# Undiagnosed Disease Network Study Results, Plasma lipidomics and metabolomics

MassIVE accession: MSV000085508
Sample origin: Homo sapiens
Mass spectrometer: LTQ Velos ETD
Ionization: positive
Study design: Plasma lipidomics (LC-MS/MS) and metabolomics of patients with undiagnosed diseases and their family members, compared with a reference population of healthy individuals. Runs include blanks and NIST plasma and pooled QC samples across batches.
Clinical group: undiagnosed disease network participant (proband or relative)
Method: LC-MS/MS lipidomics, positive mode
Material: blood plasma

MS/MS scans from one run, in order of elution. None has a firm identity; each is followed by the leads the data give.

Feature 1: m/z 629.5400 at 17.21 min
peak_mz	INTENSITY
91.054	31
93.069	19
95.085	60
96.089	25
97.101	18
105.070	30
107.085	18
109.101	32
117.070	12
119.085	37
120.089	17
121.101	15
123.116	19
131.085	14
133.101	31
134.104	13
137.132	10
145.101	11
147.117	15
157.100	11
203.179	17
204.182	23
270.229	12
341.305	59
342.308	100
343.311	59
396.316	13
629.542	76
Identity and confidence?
Ion formula probably C41H71O4+. Class: Glycerolipids. The selected precursor is its M+2 isotope peak.

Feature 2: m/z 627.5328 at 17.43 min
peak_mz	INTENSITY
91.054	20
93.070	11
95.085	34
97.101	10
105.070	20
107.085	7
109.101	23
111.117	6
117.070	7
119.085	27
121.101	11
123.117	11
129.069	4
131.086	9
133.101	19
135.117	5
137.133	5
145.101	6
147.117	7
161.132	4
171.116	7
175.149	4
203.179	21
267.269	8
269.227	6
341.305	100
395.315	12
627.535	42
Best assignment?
Ion formula probably C41H71O4+.
Fragment ions: 627.535 C41H71O4+ (precursor); 395.315 C24H43O4+; 341.305 C21H41O3+; 269.227 C20H29+; 267.269 C18H35O+; 203.179 C15H23+; 175.149 C13H19+; 171.116 C13H15+; 161.132 C12H17+; 147.117 C11H15+; 145.101 C11H13+; 137.133 C10H17+; 135.117 C10H15+; 133.101 C10H13+; 131.086 C10H11+; 129.069 C10H9+; 123.117 C9H15+; 121.101 C9H13+; 119.085 C9H11+; 117.070 C9H9+; 111.117 C8H15+; 109.101 C8H13+; 107.085 C8H11+; 105.070 C8H9+; 97.101 C7H13+; 95.085 C7H11+; 93.070 C7H9+; 91.054 C7H7+

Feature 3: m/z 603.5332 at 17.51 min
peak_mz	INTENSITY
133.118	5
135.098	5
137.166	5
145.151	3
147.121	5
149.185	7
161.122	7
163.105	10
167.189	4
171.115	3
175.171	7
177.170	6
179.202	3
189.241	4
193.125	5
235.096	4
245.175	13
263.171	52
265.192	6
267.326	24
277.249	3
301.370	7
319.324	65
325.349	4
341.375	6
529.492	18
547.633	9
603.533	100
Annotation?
Ion formula probably C39H71O4+. Some main peaks are unassigned, so the spectrum may be mixed.

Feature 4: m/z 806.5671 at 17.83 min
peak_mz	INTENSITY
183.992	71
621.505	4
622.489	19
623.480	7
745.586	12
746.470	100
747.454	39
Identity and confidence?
Ion formula probably C46H81NO8P+. Some main peaks are unassigned, so the spectrum may be mixed.

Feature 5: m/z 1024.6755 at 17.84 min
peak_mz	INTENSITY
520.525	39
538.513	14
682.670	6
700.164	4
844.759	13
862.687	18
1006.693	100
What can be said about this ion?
Ion formula probably C52H98NO18+. A better scan would help confirm this. Some main peaks are unassigned, so the spectrum may be mixed.

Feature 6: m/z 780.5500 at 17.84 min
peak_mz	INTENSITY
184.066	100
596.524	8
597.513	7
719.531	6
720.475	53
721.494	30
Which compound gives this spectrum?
Ion formula probably C42H80NNaO8P+.

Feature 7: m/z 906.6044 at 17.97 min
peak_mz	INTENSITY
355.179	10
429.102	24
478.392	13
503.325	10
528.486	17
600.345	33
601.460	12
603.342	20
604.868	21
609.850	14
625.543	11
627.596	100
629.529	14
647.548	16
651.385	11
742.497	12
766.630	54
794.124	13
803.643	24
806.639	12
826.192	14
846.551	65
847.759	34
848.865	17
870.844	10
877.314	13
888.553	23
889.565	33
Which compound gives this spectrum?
Ion formula probably C47H89NO13P+. This ion alone may not settle the call.

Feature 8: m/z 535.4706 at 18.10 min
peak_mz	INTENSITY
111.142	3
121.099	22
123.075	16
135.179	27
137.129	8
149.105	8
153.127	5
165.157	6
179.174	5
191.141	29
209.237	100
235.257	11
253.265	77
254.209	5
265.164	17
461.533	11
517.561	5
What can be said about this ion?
Ion formula C34H63O4+; adduct and structure open. A better scan would help confirm this. Some main peaks are unassigned, so the spectrum may be mixed.

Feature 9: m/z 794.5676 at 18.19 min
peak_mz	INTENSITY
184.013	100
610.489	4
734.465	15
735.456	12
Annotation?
Ion formula probably C45H81NO8P+. Class: Glycerophospholipids. A better scan would help confirm this.

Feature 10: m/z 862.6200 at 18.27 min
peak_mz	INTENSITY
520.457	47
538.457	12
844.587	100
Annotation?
C46H88NO13+; most likely C46H87NO13 as [M+H]+. No structure assigned. A better scan would help confirm this.
Fragment ions: 844.587 C46H84O13+•; 520.457 C29H62NO6+

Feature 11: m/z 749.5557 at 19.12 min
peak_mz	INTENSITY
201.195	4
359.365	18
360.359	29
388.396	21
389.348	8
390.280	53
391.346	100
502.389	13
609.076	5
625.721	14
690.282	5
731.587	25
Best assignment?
Tentative formulas, best first: C41H79N2NaO6P+ 0.40.

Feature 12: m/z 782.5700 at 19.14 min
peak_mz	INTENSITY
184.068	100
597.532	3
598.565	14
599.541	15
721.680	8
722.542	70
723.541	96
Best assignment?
Ion formula probably C44H81NO8P+. A better scan would help confirm this. Some main peaks are unassigned, so the spectrum may be mixed.

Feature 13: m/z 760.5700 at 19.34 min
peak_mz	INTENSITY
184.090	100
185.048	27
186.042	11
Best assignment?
Ion formula probably C45H78NO8+. A better scan would help confirm this.

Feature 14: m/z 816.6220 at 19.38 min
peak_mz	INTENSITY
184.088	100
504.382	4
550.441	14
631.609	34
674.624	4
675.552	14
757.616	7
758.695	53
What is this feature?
Ion formula probably C44H87N3O8P+. This ion alone may not settle the call.

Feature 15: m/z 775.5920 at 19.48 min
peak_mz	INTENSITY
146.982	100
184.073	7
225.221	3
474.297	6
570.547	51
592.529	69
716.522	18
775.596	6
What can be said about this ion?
Ion formula probably C42H84N2O8P+. A better scan would help confirm this.
Fragment ions: 775.596 C42H84N2O8P+ (precursor); 716.522 C39H75NO8P+; 592.529 C37H70NO4+; 570.547 C35H72NO4+; 474.297 C24H45NO6P+; 184.073 C5H15NO4P+

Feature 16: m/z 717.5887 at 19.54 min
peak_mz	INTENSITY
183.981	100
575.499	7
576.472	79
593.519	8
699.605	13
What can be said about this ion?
Ion formula probably C40H82N2O6P+. A better scan would help confirm this.

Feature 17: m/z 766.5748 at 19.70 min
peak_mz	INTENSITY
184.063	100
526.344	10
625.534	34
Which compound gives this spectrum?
Ion formula probably C44H81NO7P+. A better scan would help confirm this.

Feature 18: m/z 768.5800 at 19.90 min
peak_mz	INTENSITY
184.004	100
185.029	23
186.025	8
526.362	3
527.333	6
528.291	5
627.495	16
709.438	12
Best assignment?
Ion formula probably C44H81NO7P+. The selected precursor is its M+2 isotope peak.

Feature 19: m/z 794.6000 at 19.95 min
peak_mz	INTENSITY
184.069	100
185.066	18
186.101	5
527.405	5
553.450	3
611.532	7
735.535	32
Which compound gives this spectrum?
Ion formula probably C46H85NO7P+. A better scan would help confirm this.
